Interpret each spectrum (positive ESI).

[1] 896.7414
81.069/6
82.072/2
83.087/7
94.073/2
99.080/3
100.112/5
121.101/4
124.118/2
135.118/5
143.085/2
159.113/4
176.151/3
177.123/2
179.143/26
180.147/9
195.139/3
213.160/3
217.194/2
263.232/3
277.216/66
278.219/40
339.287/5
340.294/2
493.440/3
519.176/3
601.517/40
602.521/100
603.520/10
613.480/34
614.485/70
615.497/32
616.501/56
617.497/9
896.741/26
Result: Small ions: 100.112 C6H14N+, 81.069 C6H9+.

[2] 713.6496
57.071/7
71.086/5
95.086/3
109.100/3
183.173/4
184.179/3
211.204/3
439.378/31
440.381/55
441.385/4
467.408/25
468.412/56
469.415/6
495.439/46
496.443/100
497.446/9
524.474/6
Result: Small ions: 71.086 C5H11+, 57.071 C4H9+.

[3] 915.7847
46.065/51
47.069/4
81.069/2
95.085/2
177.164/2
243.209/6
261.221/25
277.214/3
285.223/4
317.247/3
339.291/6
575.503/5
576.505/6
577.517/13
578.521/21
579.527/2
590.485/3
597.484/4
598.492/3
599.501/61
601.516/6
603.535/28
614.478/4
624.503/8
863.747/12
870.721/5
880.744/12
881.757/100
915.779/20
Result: Losses from the precursor: H2O + NH3 to 880.744. Small ions: 46.065 C2H8N+.

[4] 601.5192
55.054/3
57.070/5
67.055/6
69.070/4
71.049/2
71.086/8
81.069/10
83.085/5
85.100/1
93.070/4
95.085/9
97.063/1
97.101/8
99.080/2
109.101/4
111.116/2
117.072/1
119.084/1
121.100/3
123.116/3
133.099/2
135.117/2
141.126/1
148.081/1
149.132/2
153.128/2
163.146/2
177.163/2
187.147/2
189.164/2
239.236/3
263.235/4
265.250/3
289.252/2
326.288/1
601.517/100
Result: Best ion formula, uncertain: C39H69O4+.
Annotated peaks: 55.054: C4H7+; 57.070: C4H9+; 69.070: C5H9+; 71.049: C4H7O+; 71.086: C5H11+; 81.069: C6H9+; 83.085: C6H11+; 85.100: C6H13+; 93.070: C7H9+; 95.085: C7H11+; 97.101: C7H13+; 99.080: C6H11O+; 109.101: C8H13+; 111.116: C8H15+; 123.116: C9H15+; 135.117: C10H15+; 149.132: C11H17+; 177.163: C13H21+; 189.164: C14H21+; 239.236: C16H31O+; 289.252: C20H33O+; 601.517: C39H69O4+ precursor

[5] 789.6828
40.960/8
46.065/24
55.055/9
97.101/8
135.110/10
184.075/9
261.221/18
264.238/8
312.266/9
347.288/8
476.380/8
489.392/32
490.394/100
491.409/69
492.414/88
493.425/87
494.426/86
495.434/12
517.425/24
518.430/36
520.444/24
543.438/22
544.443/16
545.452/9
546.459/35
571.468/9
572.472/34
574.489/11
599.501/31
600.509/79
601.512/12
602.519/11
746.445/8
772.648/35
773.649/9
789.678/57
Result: Small ions: 97.101 C7H13+, 55.055 C4H7+, 46.065 C2H8N+.

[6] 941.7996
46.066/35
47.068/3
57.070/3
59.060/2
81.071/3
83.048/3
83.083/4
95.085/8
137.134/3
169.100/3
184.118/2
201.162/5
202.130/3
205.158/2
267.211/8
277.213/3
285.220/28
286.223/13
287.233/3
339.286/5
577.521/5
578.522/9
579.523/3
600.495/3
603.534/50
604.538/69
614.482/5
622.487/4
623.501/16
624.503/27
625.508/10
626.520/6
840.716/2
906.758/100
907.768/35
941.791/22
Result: Losses from the precursor: H2O + NH3 to 906.758. Small ions: 95.085 C7H11+, 46.066 C2H8N+.

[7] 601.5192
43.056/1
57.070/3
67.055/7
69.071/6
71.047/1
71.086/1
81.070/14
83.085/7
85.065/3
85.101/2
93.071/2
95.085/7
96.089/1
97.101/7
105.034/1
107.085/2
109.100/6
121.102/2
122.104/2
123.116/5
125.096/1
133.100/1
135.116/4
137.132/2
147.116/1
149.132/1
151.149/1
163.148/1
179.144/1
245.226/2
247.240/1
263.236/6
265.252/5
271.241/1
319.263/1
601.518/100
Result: C39H69O4+; most likely C39H70O5 as [M+H-H2O]+. No structure assigned. Class: Glycerolipids.
Annotated peaks: 57.070: C4H9+; 67.055: C5H7+; 69.071: C5H9+; 71.086: C5H11+; 81.070: C6H9+; 83.085: C6H11+; 85.065: C5H9O+; 85.101: C6H13+; 93.071: C7H9+; 95.085: C7H11+; 97.101: C7H13+; 105.034: C7H5O+; 107.085: C8H11+; 121.102: C9H13+; 123.116: C9H15+; 125.096: C8H13O+; 135.116: C10H15+; 137.132: C10H17+; 147.116: C11H15+; 149.132: C11H17+; 151.149: C11H19+; 163.148: C12H19+; 179.144: C12H19O+; 245.226: C18H29+; 263.236: C18H31O+; 265.252: C18H33O+; 271.241: C20H31+; 319.263: C21H35O2+; 601.518: C39H69O4+ precursor

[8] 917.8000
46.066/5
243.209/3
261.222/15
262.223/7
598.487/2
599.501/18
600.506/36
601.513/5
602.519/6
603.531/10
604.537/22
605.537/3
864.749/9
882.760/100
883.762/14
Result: Losses from the precursor: H2O + NH3 to 882.760. Small ions: 46.066 C2H8N+.

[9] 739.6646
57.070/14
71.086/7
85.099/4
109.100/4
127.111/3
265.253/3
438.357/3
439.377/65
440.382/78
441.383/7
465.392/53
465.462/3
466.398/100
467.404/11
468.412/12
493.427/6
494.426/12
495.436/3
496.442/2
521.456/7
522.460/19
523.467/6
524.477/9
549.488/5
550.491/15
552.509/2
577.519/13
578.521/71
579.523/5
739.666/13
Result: Small ions: 71.086 C5H11+, 57.070 C4H9+.

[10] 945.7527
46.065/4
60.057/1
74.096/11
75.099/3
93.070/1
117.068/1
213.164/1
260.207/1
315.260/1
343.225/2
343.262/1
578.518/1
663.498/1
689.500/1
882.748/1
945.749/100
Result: Small ions: 93.070 C7H9+, 74.096 C4H12N+, 46.065 C2H8N+.

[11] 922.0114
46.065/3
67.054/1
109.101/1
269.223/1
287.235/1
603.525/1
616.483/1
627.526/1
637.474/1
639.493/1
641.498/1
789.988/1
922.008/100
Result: Small ions: 109.101 C8H13+, 67.054 C5H7+, 46.065 C2H8N+.

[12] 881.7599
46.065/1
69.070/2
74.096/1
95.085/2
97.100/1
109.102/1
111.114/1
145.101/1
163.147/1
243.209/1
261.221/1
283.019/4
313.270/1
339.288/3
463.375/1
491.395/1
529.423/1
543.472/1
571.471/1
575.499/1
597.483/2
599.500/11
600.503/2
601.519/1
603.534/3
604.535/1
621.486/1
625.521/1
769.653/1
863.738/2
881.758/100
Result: Best ion formula, uncertain: C57H101O6+.
Annotated peaks: 69.070: C5H9+; 95.085: C7H11+; 97.100: C7H13+; 109.102: C8H13+; 145.101: C11H13+; 261.221: C18H29O+; 339.288: C21H39O3+; 529.423: C34H57O4+; 571.471: C37H63O4+; 599.500: C39H67O4+; 601.519: C39H69O4+; 603.534: C39H71O4+; 625.521: C41H69O4+; 881.758: C57H101O6+ precursor

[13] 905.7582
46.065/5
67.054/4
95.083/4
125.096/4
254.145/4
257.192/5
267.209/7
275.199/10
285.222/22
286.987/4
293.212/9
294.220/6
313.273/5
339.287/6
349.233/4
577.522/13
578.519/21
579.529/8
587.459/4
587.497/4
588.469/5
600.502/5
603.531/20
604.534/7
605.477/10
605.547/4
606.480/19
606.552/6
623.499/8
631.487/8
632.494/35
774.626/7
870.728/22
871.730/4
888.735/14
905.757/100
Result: Best ion formula, uncertain: C59H101O6+.

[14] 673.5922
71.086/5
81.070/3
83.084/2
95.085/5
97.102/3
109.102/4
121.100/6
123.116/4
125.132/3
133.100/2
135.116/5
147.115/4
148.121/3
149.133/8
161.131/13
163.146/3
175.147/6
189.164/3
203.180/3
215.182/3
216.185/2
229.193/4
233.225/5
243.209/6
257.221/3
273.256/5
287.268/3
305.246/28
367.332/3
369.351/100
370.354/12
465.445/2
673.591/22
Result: C45H78NaO2+; most likely C45H78O2 as [M+Na]+. No structure assigned. Class: Steroids and steroid derivatives.
Annotated peaks: 71.086: C5H11+; 95.085: C7H11+; 109.102: C8H13+; 121.100: C9H13+; 135.116: C10H15+; 175.147: C13H19+; 233.225: C17H29+; 369.351: C27H45+; 673.591: C45H78NaO2+ precursor

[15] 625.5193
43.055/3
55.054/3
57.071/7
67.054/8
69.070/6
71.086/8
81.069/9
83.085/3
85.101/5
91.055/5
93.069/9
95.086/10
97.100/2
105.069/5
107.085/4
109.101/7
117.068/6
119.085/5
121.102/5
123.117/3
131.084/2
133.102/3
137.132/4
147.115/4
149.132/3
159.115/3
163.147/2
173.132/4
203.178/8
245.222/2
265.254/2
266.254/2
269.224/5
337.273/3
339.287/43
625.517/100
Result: Best ion formula, uncertain: C41H69O4+.
Annotated peaks: 43.055: C3H7+; 55.054: C4H7+; 67.054: C5H7+; 69.070: C5H9+; 71.086: C5H11+; 81.069: C6H9+; 83.085: C6H11+; 85.101: C6H13+; 93.069: C7H9+; 95.086: C7H11+; 105.069: C8H9+; 107.085: C8H11+; 109.101: C8H13+; 119.085: C9H11+; 121.102: C9H13+; 123.117: C9H15+; 137.132: C10H17+; 149.132: C11H17+; 163.147: C12H19+; 173.132: C13H17+; 203.178: C15H23+; 337.273: C21H37O3+; 625.517: C41H69O4+ precursor

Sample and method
Source: Homo sapiens
Acquired on: 6545 Q-TOF LC/MS
Dose: 40 uL injection
Study: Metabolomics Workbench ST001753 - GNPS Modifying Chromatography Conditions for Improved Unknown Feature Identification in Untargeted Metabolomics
